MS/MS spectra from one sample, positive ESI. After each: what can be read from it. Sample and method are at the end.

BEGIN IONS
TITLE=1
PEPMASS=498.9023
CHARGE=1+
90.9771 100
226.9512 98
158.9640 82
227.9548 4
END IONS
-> Likely salt cluster ion: C7H3O10F6Na6+. Estimated probability 0.96. Observed at 10.8 min.

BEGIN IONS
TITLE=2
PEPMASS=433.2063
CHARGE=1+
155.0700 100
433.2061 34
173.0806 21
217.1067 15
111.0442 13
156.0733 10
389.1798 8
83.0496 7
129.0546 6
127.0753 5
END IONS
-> [M+H]+ of C20H32O10; best candidate, uncertain: 1,4,7,14,17,20-hexaoxacyclohexacosane-8,13,21,26-tetrone, O=C1CCCCC(=O)OCCOCCOC(=O)CCCCC(=O)OCCOCCO1. Class: Carboxylic acids and derivatives. Estimated probability 0.67. Observed at 10.4 min.
Possible structures for C20H32O10 [M+H]+ (probability): 1,4,7,14,17,20-hexaoxacyclohexacosane-8,13,21,26-tetrone, O=C1CCCCC(=O)OCCOCCOC(=O)CCCCC(=O)OCCOCCO1 0.67; something else 0.33
Fragment ions: m/z 83.0496 C5H7O+; m/z 111.0442 C6H7O2+; m/z 127.0753 C7H11O2+; m/z 129.0546 C6H9O3+; m/z 173.0806 C8H13O4+; m/z 217.1067 C10H17O5+; m/z 389.1798 C18H29O9+; m/z 433.2061 precursor

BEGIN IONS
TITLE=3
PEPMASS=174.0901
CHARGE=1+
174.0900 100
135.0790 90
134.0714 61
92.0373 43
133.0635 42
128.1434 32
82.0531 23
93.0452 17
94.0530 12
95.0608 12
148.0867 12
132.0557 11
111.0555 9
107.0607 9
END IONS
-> Unknown. Observed at 10.6 min.

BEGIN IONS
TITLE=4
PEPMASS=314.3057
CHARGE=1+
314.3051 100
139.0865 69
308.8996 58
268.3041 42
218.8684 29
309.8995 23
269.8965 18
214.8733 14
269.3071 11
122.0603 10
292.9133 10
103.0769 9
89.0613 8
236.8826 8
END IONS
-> Composition C19H40NO2+; not identified further. This scan alone may not settle the call. Some main peaks are unassigned, so the spectrum may be mixed. Observed at 10.9 min.

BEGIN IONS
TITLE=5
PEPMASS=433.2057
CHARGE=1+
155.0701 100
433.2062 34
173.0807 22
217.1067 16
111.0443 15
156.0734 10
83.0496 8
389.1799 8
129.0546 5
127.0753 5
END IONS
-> [M+H]+ of C20H32O10; best candidate, uncertain: 1,4,7,14,17,20-hexaoxacyclohexacosane-8,13,21,26-tetrone, O=C1CCCCC(=O)OCCOCCOC(=O)CCCCC(=O)OCCOCCO1. Class: Carboxylic acids and derivatives. Estimated probability 0.67. Observed at 10.9 min.
Possible structures for C20H32O10 [M+H]+ (probability): 1,4,7,14,17,20-hexaoxacyclohexacosane-8,13,21,26-tetrone, O=C1CCCCC(=O)OCCOCCOC(=O)CCCCC(=O)OCCOCCO1 0.67; something else 0.33
Fragment ions: m/z 83.0496 C5H7O+; m/z 111.0443 C6H7O2+; m/z 127.0753 C7H11O2+; m/z 129.0546 C6H9O3+; m/z 173.0807 C8H13O4+; m/z 217.1067 C10H17O5+; m/z 389.1799 C18H29O9+; m/z 433.2062 precursor

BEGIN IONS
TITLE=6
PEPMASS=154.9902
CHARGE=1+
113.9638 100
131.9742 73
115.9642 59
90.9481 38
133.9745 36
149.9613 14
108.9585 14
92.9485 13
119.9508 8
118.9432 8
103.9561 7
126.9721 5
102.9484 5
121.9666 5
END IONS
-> Likely inorganic or metal-containing ion. Estimated probability 0.80. Observed at 10.9 min.

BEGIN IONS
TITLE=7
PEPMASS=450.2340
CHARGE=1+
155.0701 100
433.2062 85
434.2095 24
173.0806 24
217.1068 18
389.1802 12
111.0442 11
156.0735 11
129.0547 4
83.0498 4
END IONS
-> [M+NH4]+ of C20H32O10, probably 1,4,7,14,17,20-hexaoxacyclohexacosane-8,13,21,26-tetrone, O=C1CCCCC(=O)OCCOCCOC(=O)CCCCC(=O)OCCOCCO1. Class: Carboxylic acids and derivatives. Estimated probability 0.74. Observed at 10.4 min.
Possible structures for C20H32O10 [M+NH4]+ (probability): 1,4,7,14,17,20-hexaoxacyclohexacosane-8,13,21,26-tetrone, O=C1CCCCC(=O)OCCOCCOC(=O)CCCCC(=O)OCCOCCO1 0.74; something else 0.26
Fragment ions: m/z 83.0498 C5H7O+; m/z 111.0442 C6H7O2+; m/z 129.0547 C6H9O3+; m/z 173.0806 C8H13O4+; m/z 217.1068 C10H17O5+; m/z 389.1802 C18H29O9+; m/z 433.2062 C20H33O10+

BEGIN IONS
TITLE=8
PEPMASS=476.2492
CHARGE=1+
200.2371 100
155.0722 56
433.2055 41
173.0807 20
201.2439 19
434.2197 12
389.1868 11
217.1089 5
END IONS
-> Formula candidates: C22H38NO10+, score 0.38. Observed at 10.5 min.

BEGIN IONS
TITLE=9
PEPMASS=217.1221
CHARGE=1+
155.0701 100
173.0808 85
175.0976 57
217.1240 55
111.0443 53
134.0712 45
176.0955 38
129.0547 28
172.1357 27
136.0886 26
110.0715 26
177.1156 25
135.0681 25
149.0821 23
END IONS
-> Best ion formula, uncertain: C14H17O2+. The call may need more than this one scan. Some main peaks are unassigned, so the spectrum may be mixed. Observed at 10.6 min.

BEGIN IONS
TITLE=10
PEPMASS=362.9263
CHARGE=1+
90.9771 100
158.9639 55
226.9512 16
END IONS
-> Likely salt cluster ion: C5H5O10Na6+. Estimated probability 0.94. Observed at 10.8 min.

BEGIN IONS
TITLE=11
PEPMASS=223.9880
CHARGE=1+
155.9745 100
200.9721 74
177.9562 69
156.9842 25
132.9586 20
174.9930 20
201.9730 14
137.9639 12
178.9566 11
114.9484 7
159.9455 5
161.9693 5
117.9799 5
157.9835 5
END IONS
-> Likely inorganic or metal-containing ion. Estimated probability 0.80. Observed at 10.9 min.

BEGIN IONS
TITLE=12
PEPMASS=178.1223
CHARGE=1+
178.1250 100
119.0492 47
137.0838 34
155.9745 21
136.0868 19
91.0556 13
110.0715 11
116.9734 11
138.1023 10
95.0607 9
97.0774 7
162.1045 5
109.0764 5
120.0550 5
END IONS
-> Precursor loses C3H9N to 119.0492. Fragments with one fitting formula: 109.0764 C6H9N2+, 91.0556 C7H7+. Often a marker: 91.0556 (benzyl or tropylium); isomers are possible. Observed at 10.8 min.

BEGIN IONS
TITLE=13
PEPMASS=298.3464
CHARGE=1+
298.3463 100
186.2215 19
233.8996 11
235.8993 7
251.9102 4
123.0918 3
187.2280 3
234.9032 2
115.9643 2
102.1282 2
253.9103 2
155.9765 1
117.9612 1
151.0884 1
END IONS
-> Best ion formula, uncertain: C20H44N+. Observed at 10.9 min.

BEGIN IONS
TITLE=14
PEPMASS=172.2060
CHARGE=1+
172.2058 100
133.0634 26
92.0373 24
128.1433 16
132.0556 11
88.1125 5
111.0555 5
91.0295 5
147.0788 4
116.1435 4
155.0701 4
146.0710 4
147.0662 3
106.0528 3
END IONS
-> Best ion formula, uncertain: C11H26N+. The call may need more than this one scan. Observed at 10.3 min.

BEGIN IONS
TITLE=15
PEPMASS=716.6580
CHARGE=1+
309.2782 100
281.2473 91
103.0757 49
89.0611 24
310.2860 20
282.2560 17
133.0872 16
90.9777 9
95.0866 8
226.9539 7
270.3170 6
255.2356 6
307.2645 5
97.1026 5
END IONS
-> Fragments with one fitting formula: 97.1026 C7H13+, 95.0866 C7H11+, 89.0611 C4H9O2+. Often a marker: 89.0611 (polyethylene glycol unit); isomers are possible. Observed at 10.8 min.

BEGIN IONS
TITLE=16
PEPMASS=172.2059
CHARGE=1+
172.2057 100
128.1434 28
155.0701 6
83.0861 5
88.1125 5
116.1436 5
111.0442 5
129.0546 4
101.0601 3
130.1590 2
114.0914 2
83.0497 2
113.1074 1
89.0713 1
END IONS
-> C11H26N+; most likely C11H25N as [M+H]+. No structure assigned. Class: Organonitrogen compounds. Estimated probability 0.83. Observed at 10.9 min.
Fragment ions: m/z 83.0861 C6H11+; m/z 88.1125 C5H14N+; m/z 116.1436 C7H18N+; m/z 128.1434 C8H18N+; m/z 130.1590 C8H20N+; m/z 172.2057 precursor

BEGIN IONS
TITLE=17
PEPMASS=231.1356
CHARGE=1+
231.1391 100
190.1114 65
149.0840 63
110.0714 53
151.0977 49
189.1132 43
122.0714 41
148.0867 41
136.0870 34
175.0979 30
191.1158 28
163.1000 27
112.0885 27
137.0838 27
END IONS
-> Unassigned. Observed at 10.7 min.

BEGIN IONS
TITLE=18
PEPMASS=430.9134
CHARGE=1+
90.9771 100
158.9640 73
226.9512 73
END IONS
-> Likely inorganic or metal-containing ion. Estimated probability 0.80. Observed at 10.8 min.

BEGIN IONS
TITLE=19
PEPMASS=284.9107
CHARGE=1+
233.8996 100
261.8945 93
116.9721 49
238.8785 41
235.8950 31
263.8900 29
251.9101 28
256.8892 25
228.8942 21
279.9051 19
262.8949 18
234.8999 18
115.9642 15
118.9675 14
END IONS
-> Likely inorganic or metal-containing ion. Estimated probability 0.80. Observed at 10.9 min.

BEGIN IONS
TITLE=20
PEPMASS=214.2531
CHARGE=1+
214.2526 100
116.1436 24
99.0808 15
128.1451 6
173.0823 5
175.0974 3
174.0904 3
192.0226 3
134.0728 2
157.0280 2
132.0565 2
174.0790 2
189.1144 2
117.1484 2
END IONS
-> Best ion formula, uncertain: C14H32N+. This scan alone may not settle the call. Observed at 10.8 min.

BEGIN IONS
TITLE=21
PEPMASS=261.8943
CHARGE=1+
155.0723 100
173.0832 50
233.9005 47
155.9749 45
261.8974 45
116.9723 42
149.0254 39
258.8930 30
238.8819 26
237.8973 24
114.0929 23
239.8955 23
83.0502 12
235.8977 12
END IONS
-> Likely inorganic or metal-containing ion. Estimated probability 0.80. Observed at 10.9 min.

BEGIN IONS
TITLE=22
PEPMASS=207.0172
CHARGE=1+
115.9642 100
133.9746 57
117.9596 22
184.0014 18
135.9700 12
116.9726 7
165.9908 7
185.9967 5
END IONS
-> Likely inorganic or metal-containing ion. Estimated probability 0.80. Observed at 10.9 min.

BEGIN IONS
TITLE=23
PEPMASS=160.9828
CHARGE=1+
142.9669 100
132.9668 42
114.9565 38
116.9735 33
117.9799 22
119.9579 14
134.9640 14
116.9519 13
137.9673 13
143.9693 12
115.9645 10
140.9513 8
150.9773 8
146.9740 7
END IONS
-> Likely inorganic or metal-containing ion. Estimated probability 0.80. Observed at 10.9 min.

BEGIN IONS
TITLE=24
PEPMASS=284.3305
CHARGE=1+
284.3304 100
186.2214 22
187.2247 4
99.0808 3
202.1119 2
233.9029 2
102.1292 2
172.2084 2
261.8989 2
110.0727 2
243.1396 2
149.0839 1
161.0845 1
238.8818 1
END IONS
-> Best ion formula, uncertain: C19H42N+. This scan alone may not settle the call. Estimated probability 0.81. Observed at 10.6 min.
Fragment ions: m/z 102.1292 C6H16N+; m/z 186.2214 C12H28N+; m/z 284.3304 precursor

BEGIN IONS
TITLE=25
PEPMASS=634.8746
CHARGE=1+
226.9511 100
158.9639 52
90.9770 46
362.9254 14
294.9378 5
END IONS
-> Likely inorganic or metal-containing ion. Estimated probability 0.80. Observed at 10.8 min.

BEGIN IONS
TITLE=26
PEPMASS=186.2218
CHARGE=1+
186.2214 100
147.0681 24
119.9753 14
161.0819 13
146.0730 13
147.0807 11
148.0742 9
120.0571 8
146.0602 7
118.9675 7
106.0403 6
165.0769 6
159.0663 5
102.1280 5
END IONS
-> Best ion formula, uncertain: C12H28N+. Possibly formed in the source. Observed at 10.5 min.

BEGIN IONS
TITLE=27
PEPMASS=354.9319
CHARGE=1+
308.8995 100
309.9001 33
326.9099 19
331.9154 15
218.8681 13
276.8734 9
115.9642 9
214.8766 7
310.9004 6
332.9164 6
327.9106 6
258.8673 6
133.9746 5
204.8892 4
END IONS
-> Likely inorganic or metal-containing ion. Estimated probability 0.80. Observed at 10.9 min.

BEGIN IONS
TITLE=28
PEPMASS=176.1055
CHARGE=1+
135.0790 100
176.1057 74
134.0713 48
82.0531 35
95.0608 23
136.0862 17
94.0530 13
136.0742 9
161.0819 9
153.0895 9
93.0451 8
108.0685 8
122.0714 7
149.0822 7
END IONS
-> Unassigned. Observed at 10.2 min.

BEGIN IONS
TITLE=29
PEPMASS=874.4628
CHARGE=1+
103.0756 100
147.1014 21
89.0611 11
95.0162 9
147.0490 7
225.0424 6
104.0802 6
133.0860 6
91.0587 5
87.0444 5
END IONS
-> Fragments with one fitting formula: 89.0611 C4H9O2+, 87.0444 C4H7O2+. Observed at 10.5 min.

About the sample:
Species: Homo sapiens
MS platform: Q Exactive
Study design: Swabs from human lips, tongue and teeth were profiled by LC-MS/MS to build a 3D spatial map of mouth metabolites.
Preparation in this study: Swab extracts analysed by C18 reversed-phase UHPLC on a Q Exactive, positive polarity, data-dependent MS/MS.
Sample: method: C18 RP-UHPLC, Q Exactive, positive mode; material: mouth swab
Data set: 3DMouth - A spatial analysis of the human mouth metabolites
